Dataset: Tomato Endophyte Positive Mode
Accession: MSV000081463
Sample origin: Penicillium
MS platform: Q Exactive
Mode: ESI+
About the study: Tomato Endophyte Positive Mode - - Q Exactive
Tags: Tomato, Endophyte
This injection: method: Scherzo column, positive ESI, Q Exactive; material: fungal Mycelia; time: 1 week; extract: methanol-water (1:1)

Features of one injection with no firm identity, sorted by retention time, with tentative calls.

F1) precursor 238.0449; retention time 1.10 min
176.9926 (1295) [C3H7NaO5P+ (C2H7NO lost)]
195.0032 (9999) [C3H9NaO6P+ (C2H5N lost)]
238.0455 (1101) [C5H14NNaO6P+ (precursor)]
What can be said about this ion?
Tentatively glycerol-3-phosphoethanolamine, NCCOP(=O)(O)OCC(O)CO (C5H14NO6P, [M+Na]+). Class: Glycerophospholipids.
Ranked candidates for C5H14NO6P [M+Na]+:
- glycerol-3-phosphoethanolamine, NCCOP(=O)(O)OCC(O)CO, p=0.61
- not listed, p=0.39

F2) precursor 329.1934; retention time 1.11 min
70.0655 (4553) [C4H8N+]
112.0871 (1803) [C5H10N3+]
115.0867 (393) [C5H11N2O+]
116.0707 (1716) [C5H10NO2+]
127.0868 (505) [C6H11N2O+]
140.0820 (606) [C6H10N3O+]
152.0820 (261) [C7H10N3O+]
154.0976 (709) [C7H12N3O+]
155.0817 (375) [C7H11N2O2+]
157.1088 (964) [C6H13N4O+]
169.1086 (2658) [C7H13N4O+]
173.0923 (1643) [C7H13N2O3+]
197.1036 (1126) [C8H13N4O2+]
214.1309 (268) [C8H16N5O2+]
215.1141 (372) [C8H15N4O3+]
232.1406 (565) [C8H18N5O3+ (C5H7NO lost)]
312.1660 (1048) [C13H22N5O4+ (NH3 lost)]
329.1933 (9999) [C13H25N6O4+ (precursor)]
Best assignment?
Tentatively Arg-Gly-Pro, NC(N)=NCCCC(N)C(=O)NCC(=O)N1CCCC1C(=O)O or a related isomer (C13H24N6O4, [M+H]+). Class: Polypeptides.
Ranked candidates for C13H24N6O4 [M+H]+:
- Arg-Gly-Pro, NC(N)=NCCCC(N)C(=O)NCC(=O)N1CCCC1C(=O)O, p=0.63
- not listed, p=0.37

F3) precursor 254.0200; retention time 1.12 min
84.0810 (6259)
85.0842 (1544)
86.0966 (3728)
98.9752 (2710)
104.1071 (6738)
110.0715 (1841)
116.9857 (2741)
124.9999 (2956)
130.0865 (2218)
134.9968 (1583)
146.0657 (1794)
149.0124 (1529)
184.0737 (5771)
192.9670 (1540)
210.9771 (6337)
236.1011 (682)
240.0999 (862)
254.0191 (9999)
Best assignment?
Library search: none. Formula: undetermined.

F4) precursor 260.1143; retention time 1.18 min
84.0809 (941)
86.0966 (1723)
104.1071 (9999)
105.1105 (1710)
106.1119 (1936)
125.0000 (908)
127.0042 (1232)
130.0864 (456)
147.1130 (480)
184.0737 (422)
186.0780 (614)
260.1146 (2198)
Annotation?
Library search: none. Formula: undetermined. Fragments with one fitting formula: 104.1071 C5H14NO+, 86.0966 C5H12N+, 84.0809 C5H10N+.

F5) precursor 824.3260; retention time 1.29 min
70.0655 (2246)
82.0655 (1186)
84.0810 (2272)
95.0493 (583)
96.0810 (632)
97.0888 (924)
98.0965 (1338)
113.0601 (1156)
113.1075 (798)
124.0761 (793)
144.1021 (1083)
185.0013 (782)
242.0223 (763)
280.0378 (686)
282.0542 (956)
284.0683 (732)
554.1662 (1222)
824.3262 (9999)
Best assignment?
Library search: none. Formula: undetermined. Fragments with one fitting formula: 144.1021 C7H14NO2+, 124.0761 C7H10NO+, 113.1075 C6H13N2+, 113.0601 C6H9O2+, 98.0965 C6H12N+, 96.0810 C6H10N+, 95.0493 C6H7O+, 84.0810 C5H10N+, 82.0655 C5H8N+, 70.0655 C4H8N+.

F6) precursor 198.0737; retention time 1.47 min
72.0810 (574) [C4H10N+]
84.0446 (1146) [C4H6NO+]
86.0966 (853) [C5H12N+]
95.0604 (6567)
110.0712 (565)
139.0155 (820)
140.0705 (605) [C7H10NO2+ (H3NaO2 lost)]
152.0697 (496)
154.1339 (2264)
174.9849 (1015)
180.0633 (9999) [C7H11NNaO3+ (H2O lost)]
198.0735 (1218) [C7H13NNaO4+ (precursor)]
Which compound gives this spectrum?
Tentatively 2-(ethylamino)pentanedioic acid, CCNC(CCC(=O)O)C(=O)O (C7H13NO4, [M+Na]+). Class: Carboxylic acids and derivatives. This ion alone may not settle the call.

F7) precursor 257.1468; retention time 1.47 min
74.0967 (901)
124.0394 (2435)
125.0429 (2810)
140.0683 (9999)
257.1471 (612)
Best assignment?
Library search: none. Formula: undetermined. Fragments with one fitting formula: 74.0967 C4H12N+.

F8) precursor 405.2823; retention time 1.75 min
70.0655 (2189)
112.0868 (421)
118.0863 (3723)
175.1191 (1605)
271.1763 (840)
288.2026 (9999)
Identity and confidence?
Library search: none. Formula: undetermined. Fragments with one fitting formula: 118.0863 C5H12NO2+, 70.0655 C4H8N+.

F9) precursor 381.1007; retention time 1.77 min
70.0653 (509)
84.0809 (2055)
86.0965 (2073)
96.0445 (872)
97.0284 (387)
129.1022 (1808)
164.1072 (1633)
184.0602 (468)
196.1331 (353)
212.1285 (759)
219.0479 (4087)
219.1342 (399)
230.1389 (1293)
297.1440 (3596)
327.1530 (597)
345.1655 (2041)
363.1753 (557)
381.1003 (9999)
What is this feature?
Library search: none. Formula: undetermined. Precursor loses C6H10O5 to 219.0479. Fragments with one fitting formula: 164.1072 C10H14NO+, 129.1022 C6H13N2O+, 97.0284 C5H5O2+, 96.0445 C5H6NO+, 86.0965 C5H12N+, 84.0809 C5H10N+, 70.0653 C4H8N+.

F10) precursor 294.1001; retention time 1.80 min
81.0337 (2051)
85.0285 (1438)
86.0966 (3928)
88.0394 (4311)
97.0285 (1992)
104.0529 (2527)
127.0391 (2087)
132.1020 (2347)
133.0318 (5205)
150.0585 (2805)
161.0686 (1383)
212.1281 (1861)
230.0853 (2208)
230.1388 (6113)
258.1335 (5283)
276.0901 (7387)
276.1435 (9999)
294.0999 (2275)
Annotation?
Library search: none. Formula: undetermined. Precursor loses H2O to 276.0901, CH2O2 + H2O to 230.0853. Fragments with one fitting formula: 132.1020 C6H14NO2+, 127.0391 C6H7O3+, 97.0285 C5H5O2+, 88.0394 C3H6NO2+, 86.0966 C5H12N+, 85.0285 C4H5O2+, 81.0337 C5H5O+.

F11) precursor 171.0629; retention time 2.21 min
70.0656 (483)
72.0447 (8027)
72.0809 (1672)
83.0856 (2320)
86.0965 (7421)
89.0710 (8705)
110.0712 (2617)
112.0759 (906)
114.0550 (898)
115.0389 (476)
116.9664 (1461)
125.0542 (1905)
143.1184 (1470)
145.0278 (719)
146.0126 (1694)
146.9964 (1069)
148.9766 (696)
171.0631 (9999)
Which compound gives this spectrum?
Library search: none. Formula: undetermined. Fragments with one fitting formula: 115.0389 C5H7O3+, 114.0550 C5H8NO2+, 110.0712 C5H8N3+, 89.0710 C3H9N2O+.

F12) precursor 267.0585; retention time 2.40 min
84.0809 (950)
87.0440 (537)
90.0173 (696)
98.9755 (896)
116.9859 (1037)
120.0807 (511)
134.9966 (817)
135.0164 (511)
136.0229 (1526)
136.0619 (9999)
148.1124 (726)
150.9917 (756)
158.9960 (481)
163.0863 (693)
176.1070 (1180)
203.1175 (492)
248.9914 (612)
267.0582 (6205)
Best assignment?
Composition C9H12N2NaO6+; not identified further. This ion alone may not settle the call.

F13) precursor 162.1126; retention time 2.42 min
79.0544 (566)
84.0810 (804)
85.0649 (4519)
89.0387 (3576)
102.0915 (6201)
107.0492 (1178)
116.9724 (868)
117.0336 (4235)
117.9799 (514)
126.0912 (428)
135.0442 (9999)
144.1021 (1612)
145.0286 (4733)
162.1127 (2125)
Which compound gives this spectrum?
Ion formula probably C7H16NO3+. Much of the strong signal is not assigned to this ion.

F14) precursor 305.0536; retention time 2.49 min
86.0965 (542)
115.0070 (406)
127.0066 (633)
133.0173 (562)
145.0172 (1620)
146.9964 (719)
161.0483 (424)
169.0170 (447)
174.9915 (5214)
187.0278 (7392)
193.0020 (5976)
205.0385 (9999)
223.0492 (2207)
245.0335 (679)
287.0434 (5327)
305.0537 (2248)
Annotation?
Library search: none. Formula: undetermined. Precursor loses H2O to 287.0434. Fragments with one fitting formula: 86.0965 C5H12N+.

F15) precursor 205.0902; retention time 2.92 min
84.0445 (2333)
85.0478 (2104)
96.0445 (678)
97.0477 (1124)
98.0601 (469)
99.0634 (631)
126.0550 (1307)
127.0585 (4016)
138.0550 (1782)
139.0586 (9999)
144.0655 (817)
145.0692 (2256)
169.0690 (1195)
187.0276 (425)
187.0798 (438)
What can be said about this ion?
Composition C8H14NO5+; not identified further. The selected precursor is its M+1 isotope peak.

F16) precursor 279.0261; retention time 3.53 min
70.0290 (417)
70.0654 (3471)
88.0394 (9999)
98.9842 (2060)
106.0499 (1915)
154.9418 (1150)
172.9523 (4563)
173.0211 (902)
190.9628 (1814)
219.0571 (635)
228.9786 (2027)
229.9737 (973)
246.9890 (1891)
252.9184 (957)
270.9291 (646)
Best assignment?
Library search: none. Formula: undetermined. Fragments with one fitting formula: 70.0654 C4H8N+.

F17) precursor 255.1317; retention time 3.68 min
70.0654 (609) [C4H8N+]
72.0811 (525) [C4H10N+]
84.0806 (430) [C5H10N+]
98.0211 (229) [C2H5NNaO2+]
104.0703 (635) [C4H10NO2+]
106.0286 (247) [C6H4NO+]
106.0653 (903) [C7H8N+]
110.0601 (1608) [C6H8NO+]
110.0709 (434)
112.0869 (258)
120.0811 (737) [C8H10N+]
123.0554 (3701) [C6H7N2O+]
129.1022 (500) [C6H13N2O+]
142.0475 (3842) [C4H9NNaO3+]
152.0708 (3769) [C8H10NO2+]
211.1055 (2573) [C8H16N2NaO3+ (C2H4O lost)]
213.9227 (398)
255.1308 (9999) [C10H20N2NaO4+ (precursor)]
Annotation?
Ion formula probably C10H20N2NaO4+. Class: Carboxylic acids and derivatives.

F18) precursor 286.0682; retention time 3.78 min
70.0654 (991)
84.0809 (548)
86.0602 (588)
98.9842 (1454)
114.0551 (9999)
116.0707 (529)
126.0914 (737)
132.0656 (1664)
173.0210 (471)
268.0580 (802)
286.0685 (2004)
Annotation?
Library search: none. Ranked ion formulas (unconfirmed): C8H17NO8P+ (85% of fragment height). If C8H17NO8P+: main product ions: 268.0580 C8H15NO7P+, 173.0210 C3H10O6P+, 132.0656 C5H10NO3+, 126.0914 C7H12NO+, 116.0707 C5H10NO2+, 114.0551 C5H8NO2+, 98.9842 H4O4P+, 86.0602 C4H8NO+, 84.0809 C5H10N+, 70.0654 C4H8N+.

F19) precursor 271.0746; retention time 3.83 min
134.0601 (3608) [C8H8NO+]
149.0714 (927) [C8H9N2O+]
150.0551 (1960) [C8H8NO2+]
152.0707 (9999) [C8H10NO2+]
163.0866 (431) [C9H11N2O+]
175.0867 (1413) [C10H11N2O+ (CH4O3S lost)]
176.0945 (2729) [C10H12N2O+•]
219.0766 (1855) [C11H11N2O3+ (H4OS lost)]
227.0849 (2041) [C10H15N2O2S+ (CO2 lost)]
237.0869 (1121) [C11H13N2O4+ (H2S lost)]
271.0745 (4865) [C11H15N2O4S+ (precursor)]
Which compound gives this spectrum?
Tentatively Cc1ncc(CO)c(C2NC(C(=O)O)CS2)c1O (C11H14N2O4S, [M+H]+). Class: Carboxylic acids and derivatives.
Ranked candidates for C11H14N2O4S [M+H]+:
- Cc1ncc(CO)c(C2NC(C(=O)O)CS2)c1O, p=0.56
- Cc1ncc(CO)c(C=NC(CS)C(=O)O)c1O (in silico), p=0.07
- not listed, p=0.37

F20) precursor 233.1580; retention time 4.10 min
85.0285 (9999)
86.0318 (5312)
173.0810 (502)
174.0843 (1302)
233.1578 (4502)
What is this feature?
Composition C11H22NO4+; not identified further. The selected precursor is its M+1 isotope peak.

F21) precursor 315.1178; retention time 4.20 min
123.0554 (9999) [C6H7N2O+]
124.0394 (912) [C6H6NO2+]
255.0977 (6166) [C11H15N2O5+ (C2H4O2 lost)]
256.0811 (503) [C11H14NO6+ (C2H5NO lost)]
267.1339 (442)
297.1078 (1719) [C13H17N2O6+ (H2O lost)]
315.1179 (1535) [C13H19N2O7+ (precursor)]
Identity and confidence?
Ion formula probably C13H19N2O7+.

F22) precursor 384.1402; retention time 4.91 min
70.0292 (1047) [C3H4NO+]
84.0447 (896) [C4H6NO+]
88.0394 (1699) [C3H6NO2+]
115.0502 (1817) [C4H7N2O2+]
119.0490 (1196) [C8H7O+]
123.0441 (1603) [C7H7O2+]
130.0500 (5751) [C5H8NO3+]
136.0757 (9999) [C8H10NO+]
147.0442 (833) [C9H7O2+]
156.0770 (1129) [C6H10N3O2+]
157.0608 (1456) [C6H9N2O3+]
165.0547 (4990) [C9H9O3+]
175.0715 (6293) [C6H11N2O4+]
177.0330 (1038)
182.0813 (9184) [C9H12NO3+]
203.0660 (3457) [C7H11N2O5+]
269.1118 (1467)
320.1235 (1553) [C15H18N3O5+ (CH2O2 + H2O lost)]
Identity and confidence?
Tentatively Asp-Ser-Tyr, NC(CC(=O)O)C(=O)NC(CO)C(=O)NC(Cc1ccc(O)cc1)C(=O)O or a related isomer (C16H21N3O8, [M+H]+). Class: Polypeptides.
Ranked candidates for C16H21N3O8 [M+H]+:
- Asp-Ser-Tyr, NC(CC(=O)O)C(=O)NC(CO)C(=O)NC(Cc1ccc(O)cc1)C(=O)O, p=0.53
- not listed, p=0.47

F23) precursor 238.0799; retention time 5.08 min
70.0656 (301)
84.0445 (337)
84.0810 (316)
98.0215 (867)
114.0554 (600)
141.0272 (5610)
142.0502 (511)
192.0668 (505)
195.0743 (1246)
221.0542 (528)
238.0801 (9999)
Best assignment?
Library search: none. Ranked ion formulas (unconfirmed): C8H13N3NaO4+ (79% of fragment height). Precursor loses HNCO to 195.0743. Fragments with one fitting formula: 142.0502 C6H8NO3+, 114.0554 C5H8NO2+, 84.0810 C5H10N+, 84.0445 C4H6NO+, 70.0656 C4H8N+.

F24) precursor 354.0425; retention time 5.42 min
110.0714 (568)
123.0441 (492) [C7H7O2+]
134.0369 (817)
248.0162 (507) [C9H7NNaO6+]
276.0116 (606) [C10H7NNaO7+ (C2H6O3 lost)]
336.0326 (9999) [C12H11NNaO9+ (H2O lost)]
354.0443 (1698) [C12H13NNaO10+ (precursor)]
What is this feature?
Ion formula probably C12H13NNaO10+. This ion alone may not settle the call.

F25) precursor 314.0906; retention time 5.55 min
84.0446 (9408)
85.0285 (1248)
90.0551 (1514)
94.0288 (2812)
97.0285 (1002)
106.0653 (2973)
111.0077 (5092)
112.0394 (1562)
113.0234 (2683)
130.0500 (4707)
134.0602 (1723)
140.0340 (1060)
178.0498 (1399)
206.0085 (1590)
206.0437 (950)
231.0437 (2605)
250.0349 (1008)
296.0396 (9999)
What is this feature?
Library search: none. Formula: undetermined. Fragments with one fitting formula: 140.0340 C6H6NO3+, 130.0500 C5H8NO3+, 113.0234 C5H5O3+, 112.0394 C5H6NO2+, 111.0077 C5H3O3+, 106.0653 C7H8N+, 97.0285 C5H5O2+, 94.0288 C5H4NO+, 90.0551 C3H8NO2+, 85.0285 C4H5O2+, 84.0446 C4H6NO+.
